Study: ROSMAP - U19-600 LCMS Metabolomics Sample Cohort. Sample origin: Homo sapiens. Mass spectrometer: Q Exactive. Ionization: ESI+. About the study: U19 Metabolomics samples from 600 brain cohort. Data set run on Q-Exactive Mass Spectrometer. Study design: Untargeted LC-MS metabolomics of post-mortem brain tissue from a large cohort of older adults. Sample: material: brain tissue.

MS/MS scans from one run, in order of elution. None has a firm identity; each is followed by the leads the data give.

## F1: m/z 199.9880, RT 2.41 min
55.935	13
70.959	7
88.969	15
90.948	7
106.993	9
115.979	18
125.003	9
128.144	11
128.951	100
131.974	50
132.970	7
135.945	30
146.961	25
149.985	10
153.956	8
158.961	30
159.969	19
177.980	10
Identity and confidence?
Likely inorganic or metal-containing ion.

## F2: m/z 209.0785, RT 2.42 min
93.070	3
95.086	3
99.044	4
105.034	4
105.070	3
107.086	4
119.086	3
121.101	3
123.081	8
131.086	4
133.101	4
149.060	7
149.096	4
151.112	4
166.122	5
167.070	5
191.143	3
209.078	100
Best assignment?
Low-mass fragments fit 123.081 C8H11O+, 107.086 C8H11+, 99.044 C5H7O2+, 95.086 C7H11+, 93.070 C7H9+.

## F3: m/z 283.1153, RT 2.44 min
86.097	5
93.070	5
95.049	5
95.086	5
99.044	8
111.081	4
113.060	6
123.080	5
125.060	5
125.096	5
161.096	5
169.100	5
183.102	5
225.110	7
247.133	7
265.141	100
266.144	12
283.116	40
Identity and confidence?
Best ion formula, uncertain: C12H20NaO6+. Another ion of the same compound would help confirm this.
